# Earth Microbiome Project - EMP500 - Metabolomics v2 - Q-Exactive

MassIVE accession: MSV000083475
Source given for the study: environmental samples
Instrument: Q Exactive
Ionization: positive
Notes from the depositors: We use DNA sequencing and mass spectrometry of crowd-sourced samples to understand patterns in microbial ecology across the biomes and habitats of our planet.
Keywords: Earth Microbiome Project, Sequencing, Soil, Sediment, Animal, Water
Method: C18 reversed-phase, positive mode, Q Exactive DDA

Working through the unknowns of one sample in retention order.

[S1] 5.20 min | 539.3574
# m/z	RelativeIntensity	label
139.0752	1000	C8H11O2+
125.0959	886	C8H13O+
97.1011	836	C7H13+
227.1277	746	C12H19O4+
83.0856	689	C6H11+
189.1119	563	C9H17O4+
277.2154	545	C18H29O2+
153.0908	521	C9H13O2+
107.0854	419	C8H11+
81.0700	419	C6H9+
55.0547	374	C4H7+
67.0545	352	C5H7+
175.0968	301	C8H15O4+
111.0804	295	C7H11O+
93.0699	293	C7H9+
95.0855	282	C7H11+
245.1376	268	C12H21O5+
69.0700	259	C5H9+
Result: Tentative composition C30H51O8+. A better scan would help confirm this.

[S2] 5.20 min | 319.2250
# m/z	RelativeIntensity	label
319.2246	1000	precursor
151.0387	253
301.1767	248
207.1013	152
93.0698	133	C7H9+
81.0698	119	C6H9+
107.0855	105	C8H11+
95.0856	102	C7H11+
109.0644	101	C7H9O+
123.0804	94	C8H11O+
119.0856	92	C9H11+
111.0804	88	C7H11O+
149.0960	84	C10H13O+
191.1064	78
121.1010	78	C9H13+
163.1115	77	C11H15O+
133.1010	73	C10H13+
151.1118	69	C10H15O+
Result: Tentative composition C18H32NaO3+. This ion alone may not settle the call.

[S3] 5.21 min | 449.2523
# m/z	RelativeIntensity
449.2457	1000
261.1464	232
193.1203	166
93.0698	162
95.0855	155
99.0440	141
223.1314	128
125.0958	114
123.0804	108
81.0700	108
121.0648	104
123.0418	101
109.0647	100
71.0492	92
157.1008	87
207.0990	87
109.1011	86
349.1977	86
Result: Small ions: 157.1008 C12H13+, 125.0958 C8H13O+, 123.0804 C8H11O+, 121.0648 C8H9O+, 109.1011 C8H13+, 109.0647 C7H9O+, 99.0440 C5H7O2+, 95.0855 C7H11+, 93.0698 C7H9+, 81.0700 C6H9+, 71.0492 C4H7O+. Formula: undetermined. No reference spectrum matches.

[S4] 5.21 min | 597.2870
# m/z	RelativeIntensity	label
597.2867	1000	precursor
197.0782	647	C8H14NaO4+
211.0939	611	C9H16NaO4+
83.0857	399	C6H11+
125.0960	372	C8H13O+
213.1123	360	C11H17O4+
423.1981	360	C20H32NaO8+
409.1819	348	C19H30NaO8+
227.1274	343	C12H19O4+
97.1010	241	C7H13+
111.0803	236	C7H11O+
189.1119	227	C9H17O4+
175.0960	202	C8H15O4+
107.0855	125	C8H11+
157.0860	118	C8H13O3+
55.0546	101	C4H7+
439.2296	94	C21H36NaO8+
437.2143	92	C21H34NaO8+
Result: Tentative composition C28H46NaO12+.

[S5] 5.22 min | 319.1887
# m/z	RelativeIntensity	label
319.1884	1000	precursor
151.0388	130	C8H7O3+
301.1774	126	C17H26NaO3+ (H2O lost)
207.1013	69	C12H15O3+
95.0854	59	C7H11+
123.0806	58	C8H11O+
133.1011	51	C10H13+
107.0856	50	C8H11+
81.0699	48	C6H9+
109.1012	46	C8H13+
147.1167	44	C11H15+
149.0962	43	C10H13O+
119.0855	43	C9H11+
93.0700	40	C7H9+
163.1118	38	C11H15O+
121.1012	36	C9H13+
301.2163	36
109.0648	35	C7H9O+
Result: Tentative composition C17H28NaO4+. A better scan would help confirm this.

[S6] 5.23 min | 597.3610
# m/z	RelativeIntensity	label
597.3610	1000	precursor
211.0940	979	C9H16NaO4+
409.1814	845
197.0783	716	C8H14NaO4+
125.0961	691	C8H13O+
227.1274	599	C12H19O4+
83.0856	543	C6H11+
423.1975	503	C20H32NaO8+
97.1012	404	C7H13+
213.1122	386	C11H17O4+
437.2142	275	C21H34NaO8+
183.0628	269	C7H12NaO4+
189.1121	260	C9H17O4+
175.0966	241	C8H15O4+
111.0802	214	C7H11O+
143.0696	197	C7H11O3+
199.0951	181
107.0854	164	C8H11+
Result: C30H54NaO10+; most likely C30H54O10 as [M+Na]+. No structure assigned. A better scan would help confirm this.

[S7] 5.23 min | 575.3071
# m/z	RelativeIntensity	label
227.1275	1000	C12H19O4+
125.0960	543	C8H13O+
189.1118	383	C9H17O4+
213.1119	377	C11H17O4+
83.0856	351	C6H11+
97.1012	343	C7H13+
387.2009	259	C19H31O8+
175.0965	254	C8H15O4+
111.0801	195	C7H11O+
139.0754	138	C8H11O2+
153.0906	136	C9H13O2+
143.0702	135	C7H11O3+
401.2175	129	C20H33O8+
199.0962	127	C10H15O4+
383.2054	125	C20H31O7+
369.1913	118	C19H29O7+
69.0700	118	C5H9+
157.0859	109	C8H13O3+
Result: Tentative composition C28H47O12+.

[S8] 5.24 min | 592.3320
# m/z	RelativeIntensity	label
227.1276	1000	C12H19O4+
125.0960	364	C8H13O+
189.1119	323	C9H17O4+
387.2006	295	C19H31O8+
213.1118	284	C11H17O4+
97.1011	234	C7H13+
143.0701	187	C7H11O3+
83.0856	176	C6H11+
199.0961	159	C10H15O4+
415.2329	135	C21H35O8+
369.1903	135	C19H29O7+
175.0963	131	C8H15O4+
401.2164	129	C20H33O8+
383.2066	100	C20H31O7+
171.1014	86	C9H15O3+
245.1379	85	C12H21O5+
153.0908	83	C9H13O2+
397.2218	79	C21H33O7+
Result: Tentative composition C28H50NO12+.
